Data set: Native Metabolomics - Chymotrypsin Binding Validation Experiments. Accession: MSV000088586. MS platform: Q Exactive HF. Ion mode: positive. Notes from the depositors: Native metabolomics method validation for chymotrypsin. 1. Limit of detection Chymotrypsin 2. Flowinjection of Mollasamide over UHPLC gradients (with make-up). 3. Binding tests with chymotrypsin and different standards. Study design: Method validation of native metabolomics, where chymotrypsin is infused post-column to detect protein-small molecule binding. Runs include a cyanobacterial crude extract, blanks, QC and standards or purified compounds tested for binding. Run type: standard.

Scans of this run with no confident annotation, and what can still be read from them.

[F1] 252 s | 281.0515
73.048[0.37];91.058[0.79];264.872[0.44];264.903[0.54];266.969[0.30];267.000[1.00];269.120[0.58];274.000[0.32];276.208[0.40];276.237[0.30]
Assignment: Likely siloxane background ion. This scan alone may not settle the call.

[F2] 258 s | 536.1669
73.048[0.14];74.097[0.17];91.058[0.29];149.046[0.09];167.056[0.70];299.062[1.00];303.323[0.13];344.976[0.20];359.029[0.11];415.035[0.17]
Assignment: Likely siloxane background ion.

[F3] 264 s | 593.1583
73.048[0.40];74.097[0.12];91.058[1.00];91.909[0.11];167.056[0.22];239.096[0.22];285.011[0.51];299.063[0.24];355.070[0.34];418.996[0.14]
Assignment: Likely siloxane background ion.

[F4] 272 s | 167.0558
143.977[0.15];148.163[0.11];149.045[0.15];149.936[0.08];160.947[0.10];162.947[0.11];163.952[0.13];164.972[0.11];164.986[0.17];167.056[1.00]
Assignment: Best ion formula, uncertain: C5H11O6+.

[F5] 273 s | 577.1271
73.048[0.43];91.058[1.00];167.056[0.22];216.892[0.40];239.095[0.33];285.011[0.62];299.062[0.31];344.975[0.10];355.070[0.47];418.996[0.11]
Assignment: Likely siloxane background ion.

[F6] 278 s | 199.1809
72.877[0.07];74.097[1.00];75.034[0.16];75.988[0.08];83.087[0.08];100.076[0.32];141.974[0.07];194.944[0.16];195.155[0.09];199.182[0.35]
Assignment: Formula candidates: C11H23N2O+, score 0.47. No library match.

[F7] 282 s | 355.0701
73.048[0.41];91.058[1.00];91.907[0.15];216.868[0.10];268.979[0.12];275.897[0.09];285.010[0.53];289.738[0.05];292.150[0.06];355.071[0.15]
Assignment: Likely siloxane background ion.

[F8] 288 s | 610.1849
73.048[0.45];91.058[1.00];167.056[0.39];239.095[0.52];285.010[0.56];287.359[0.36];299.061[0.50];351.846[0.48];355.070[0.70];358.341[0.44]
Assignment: Likely siloxane background ion. This scan alone may not settle the call.

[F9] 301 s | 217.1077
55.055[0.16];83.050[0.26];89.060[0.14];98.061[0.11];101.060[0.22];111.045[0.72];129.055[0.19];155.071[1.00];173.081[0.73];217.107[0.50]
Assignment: [M+H]+ of C10H16O5; a weak lead is Lactone G (AA-DEG), O=C1CCCCC(=O)OCCOCCO1 or something close to it.
Structure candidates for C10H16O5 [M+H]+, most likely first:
  Lactone G (AA-DEG), O=C1CCCCC(=O)OCCOCCO1 46%
  not listed 54%
Peak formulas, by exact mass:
  55.055: C4H7+
  83.050: C5H7O+
  89.060: C4H9O2+
  101.060: C5H9O2+
  111.045: C6H7O2+
  129.055: C6H9O3+ (C4H8O2 lost)
  155.071: C8H11O3+ (C2H6O2 lost)
  173.081: C8H13O4+ (C2H4O lost)
  217.107: C10H17O5+ (precursor)

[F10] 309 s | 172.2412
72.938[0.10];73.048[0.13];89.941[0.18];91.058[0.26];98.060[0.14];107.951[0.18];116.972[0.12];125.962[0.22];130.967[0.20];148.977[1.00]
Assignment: Formula: undetermined. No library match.

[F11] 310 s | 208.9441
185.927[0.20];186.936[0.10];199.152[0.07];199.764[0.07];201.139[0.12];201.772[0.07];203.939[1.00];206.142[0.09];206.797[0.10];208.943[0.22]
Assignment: Likely inorganic or metal-containing ion.

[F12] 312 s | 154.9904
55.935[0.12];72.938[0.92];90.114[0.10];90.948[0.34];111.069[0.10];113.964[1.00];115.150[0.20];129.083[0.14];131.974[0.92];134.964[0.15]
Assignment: Likely inorganic or metal-containing ion.

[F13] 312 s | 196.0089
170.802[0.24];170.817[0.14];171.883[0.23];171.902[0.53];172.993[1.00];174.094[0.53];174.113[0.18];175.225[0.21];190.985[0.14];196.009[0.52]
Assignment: Likely inorganic or metal-containing ion. This scan alone may not settle the call.

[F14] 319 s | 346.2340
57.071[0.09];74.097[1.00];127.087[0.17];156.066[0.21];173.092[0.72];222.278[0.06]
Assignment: Best ion formula, uncertain: C16H32N3O5+.
Peak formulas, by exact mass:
  57.071: C4H9+
  74.097: C4H12N+
  127.087: C6H11N2O+
  156.066: C7H10NO3+
  173.092: C7H13N2O3+

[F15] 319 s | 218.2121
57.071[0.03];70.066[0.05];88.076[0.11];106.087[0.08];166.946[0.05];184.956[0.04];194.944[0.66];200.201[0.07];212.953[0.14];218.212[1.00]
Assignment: C12H28NO2+; most likely C12H24O2 as [M+NH4]+. No structure assigned.
